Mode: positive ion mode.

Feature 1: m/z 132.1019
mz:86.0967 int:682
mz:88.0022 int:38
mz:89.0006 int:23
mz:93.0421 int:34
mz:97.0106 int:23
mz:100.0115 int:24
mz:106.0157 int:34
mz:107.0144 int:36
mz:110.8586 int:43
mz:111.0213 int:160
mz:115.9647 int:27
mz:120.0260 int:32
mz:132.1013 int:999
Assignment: Likely formula C6H13NO2 ([M+H]+, ion C6H14NO2+). Likely class: Carboxylic acids and derivatives. A better scan would help confirm this. It comes off at 11.1 min.
Possible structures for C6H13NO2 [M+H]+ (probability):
  Leucine, CC(C)CC(N)C(=O)O 0.16
  Isoleucine, CCC(C)C(N)C(=O)O 0.03
  none of these 0.81
Peaks:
  132.1013 C6H14NO2+ (precursor)
  86.0967 C5H12N+ loss of CH2O2

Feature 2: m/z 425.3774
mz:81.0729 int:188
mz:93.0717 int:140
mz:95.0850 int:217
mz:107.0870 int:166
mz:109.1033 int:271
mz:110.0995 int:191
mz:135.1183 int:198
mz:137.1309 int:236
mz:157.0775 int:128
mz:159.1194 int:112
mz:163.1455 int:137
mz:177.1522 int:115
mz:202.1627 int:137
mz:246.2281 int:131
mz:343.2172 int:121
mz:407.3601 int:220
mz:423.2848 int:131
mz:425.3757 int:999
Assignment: Best ion formula, uncertain: C30H49O+. Much of the strong signal is not assigned to this ion. It comes off at 11.0 min.

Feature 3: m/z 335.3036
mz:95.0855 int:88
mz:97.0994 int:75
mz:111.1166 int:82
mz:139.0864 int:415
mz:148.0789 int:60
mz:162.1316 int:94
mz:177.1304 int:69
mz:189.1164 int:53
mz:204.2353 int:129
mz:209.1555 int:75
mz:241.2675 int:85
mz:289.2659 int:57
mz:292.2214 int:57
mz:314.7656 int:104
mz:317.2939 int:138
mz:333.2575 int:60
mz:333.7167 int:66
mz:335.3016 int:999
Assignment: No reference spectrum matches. No confident formula. Precursor loses H2O to 317.2939. Low-mass fragments fit 111.1166 C8H15+, 95.0855 C7H11+. It comes off at 10.9 min.

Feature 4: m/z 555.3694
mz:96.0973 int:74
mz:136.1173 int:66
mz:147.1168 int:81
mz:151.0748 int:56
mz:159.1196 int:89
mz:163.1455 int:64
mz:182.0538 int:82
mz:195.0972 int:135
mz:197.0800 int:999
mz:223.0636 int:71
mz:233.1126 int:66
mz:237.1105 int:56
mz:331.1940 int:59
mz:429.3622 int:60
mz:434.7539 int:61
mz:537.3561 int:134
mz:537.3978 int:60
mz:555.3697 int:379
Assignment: Best ion formula, uncertain: C34H51O6+. A better scan would help confirm this. It comes off at 11.0 min.
Peaks:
  555.3697 C34H51O6+ (precursor)
  537.3561 C34H49O5+ loss of H2O
  197.0800 C10H13O4+
  151.0748 C9H11O2+
  147.1168 C11H15+

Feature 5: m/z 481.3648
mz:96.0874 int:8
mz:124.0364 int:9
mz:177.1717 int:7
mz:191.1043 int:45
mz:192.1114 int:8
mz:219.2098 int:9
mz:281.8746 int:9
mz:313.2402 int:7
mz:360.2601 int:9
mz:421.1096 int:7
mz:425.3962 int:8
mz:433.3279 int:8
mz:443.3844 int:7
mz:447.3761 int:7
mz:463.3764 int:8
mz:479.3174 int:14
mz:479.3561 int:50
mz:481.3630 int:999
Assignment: Best ion formula, uncertain: C30H50NaO3+. This ion alone may not settle the call. It comes off at 10.8 min.

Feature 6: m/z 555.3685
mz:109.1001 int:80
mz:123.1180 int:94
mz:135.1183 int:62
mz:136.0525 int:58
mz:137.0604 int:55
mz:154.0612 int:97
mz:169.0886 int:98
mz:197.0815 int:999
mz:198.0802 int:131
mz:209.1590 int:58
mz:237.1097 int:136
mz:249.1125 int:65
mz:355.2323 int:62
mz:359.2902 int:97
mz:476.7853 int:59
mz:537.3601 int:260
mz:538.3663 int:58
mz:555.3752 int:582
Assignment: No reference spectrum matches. No confident formula. Precursor loses H2O to 537.3601. Low-mass fragments fit 137.0604 C8H9O2+. It comes off at 11.0 min.

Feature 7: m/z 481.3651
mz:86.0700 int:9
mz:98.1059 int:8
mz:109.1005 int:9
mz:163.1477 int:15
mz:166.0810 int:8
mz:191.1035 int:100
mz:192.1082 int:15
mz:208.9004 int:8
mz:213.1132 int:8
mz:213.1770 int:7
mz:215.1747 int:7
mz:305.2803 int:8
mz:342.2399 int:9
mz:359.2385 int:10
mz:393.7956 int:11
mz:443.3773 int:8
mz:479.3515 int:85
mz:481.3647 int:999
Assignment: Best ion formula, uncertain: C30H50NaO3+. This ion alone may not settle the call. It comes off at 10.8 min.

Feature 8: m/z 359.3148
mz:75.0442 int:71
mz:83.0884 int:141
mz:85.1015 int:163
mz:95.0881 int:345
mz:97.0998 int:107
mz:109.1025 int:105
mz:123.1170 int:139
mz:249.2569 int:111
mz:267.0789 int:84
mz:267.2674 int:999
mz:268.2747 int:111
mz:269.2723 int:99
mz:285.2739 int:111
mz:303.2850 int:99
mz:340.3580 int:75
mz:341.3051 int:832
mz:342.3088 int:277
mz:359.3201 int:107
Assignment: A weak lead: MG 18:0, C21H42O4, [M+H]+. A better scan would help confirm this. It comes off at 10.7 min.
Peaks:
  341.3051 C21H41O3+ loss of H2O
  267.2674 C18H35O+ loss of C3H8O3
  249.2569 C18H33+
  123.1170 C9H15+
  85.1015 C6H13+
  75.0442 C3H7O2+

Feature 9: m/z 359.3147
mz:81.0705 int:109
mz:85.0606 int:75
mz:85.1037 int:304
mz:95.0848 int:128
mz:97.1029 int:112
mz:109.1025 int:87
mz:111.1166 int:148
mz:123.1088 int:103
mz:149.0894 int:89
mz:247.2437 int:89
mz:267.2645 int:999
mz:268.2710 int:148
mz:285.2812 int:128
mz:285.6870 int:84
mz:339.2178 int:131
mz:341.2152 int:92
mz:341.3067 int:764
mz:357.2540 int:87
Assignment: Composition C21H43O4+; not identified further. Much of the strong signal is not assigned to this ion. It comes off at 10.7 min.

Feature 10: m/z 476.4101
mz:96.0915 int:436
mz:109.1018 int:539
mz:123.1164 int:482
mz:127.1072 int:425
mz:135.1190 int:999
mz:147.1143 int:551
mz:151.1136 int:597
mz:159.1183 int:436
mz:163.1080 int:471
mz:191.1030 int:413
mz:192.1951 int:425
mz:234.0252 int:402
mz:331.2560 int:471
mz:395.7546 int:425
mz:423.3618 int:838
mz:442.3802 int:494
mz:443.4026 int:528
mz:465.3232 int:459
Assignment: Best ion formula, uncertain: C30H54NO3+. A better scan would help confirm this. Much of the strong signal is not assigned to this ion. It comes off at 10.8 min.

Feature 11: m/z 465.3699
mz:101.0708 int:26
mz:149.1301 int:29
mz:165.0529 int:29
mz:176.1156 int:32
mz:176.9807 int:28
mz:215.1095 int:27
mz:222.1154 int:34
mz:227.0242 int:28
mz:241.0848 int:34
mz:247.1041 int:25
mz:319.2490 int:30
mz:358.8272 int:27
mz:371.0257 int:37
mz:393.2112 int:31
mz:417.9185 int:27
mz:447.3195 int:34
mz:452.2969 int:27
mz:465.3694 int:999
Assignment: Composition C30H50NaO2+; not identified further. This ion alone may not settle the call. It comes off at 11.0 min.

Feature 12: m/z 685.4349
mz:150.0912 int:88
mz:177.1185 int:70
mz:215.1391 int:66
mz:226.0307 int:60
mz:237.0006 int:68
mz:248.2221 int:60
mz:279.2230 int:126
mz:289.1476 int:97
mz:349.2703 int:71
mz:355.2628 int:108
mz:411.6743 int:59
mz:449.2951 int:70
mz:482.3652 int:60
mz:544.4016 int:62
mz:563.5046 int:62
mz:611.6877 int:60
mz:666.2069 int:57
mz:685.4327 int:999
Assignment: Best ion formula, uncertain: C42H63NaO4P+. This ion alone may not settle the call. It comes off at 10.9 min.

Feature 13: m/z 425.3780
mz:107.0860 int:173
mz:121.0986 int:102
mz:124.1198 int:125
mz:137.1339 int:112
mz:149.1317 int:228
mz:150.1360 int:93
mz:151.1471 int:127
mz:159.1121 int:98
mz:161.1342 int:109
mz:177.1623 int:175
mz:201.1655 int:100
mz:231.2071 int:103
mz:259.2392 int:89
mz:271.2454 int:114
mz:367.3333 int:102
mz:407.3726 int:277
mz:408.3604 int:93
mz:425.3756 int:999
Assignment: Composition C30H49O+; not identified further. A better scan would help confirm this. It comes off at 11.0 min.

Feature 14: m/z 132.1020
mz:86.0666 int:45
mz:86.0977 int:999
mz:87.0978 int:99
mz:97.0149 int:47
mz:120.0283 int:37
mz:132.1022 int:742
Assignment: Composition C6H14NO2+; not identified further. A better scan would help confirm this. It comes off at 10.9 min.

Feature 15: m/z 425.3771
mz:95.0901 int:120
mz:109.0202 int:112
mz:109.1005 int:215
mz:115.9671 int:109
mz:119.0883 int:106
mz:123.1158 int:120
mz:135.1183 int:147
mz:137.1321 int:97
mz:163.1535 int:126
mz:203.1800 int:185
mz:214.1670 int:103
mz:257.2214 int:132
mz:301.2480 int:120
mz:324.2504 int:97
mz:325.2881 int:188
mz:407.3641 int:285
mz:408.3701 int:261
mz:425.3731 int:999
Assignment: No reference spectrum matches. No confident formula. Low-mass fragments fit 137.1321 C10H17+, 109.1005 C8H13+. It comes off at 11.0 min.

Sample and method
Organism: Mus musculus
Acquired on: maXis
Preparation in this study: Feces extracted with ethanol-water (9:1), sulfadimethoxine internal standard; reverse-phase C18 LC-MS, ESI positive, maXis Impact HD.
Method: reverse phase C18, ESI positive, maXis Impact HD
Time: 6 months
Extract: ethanol-water (9:1)
Material: feces
Strain: C57Bl/6
Health: T1d, NASH driven HCC, no IgA
Genotype: Iga knockout
Antibiotics: none
Treatment: high-fat diet
Study: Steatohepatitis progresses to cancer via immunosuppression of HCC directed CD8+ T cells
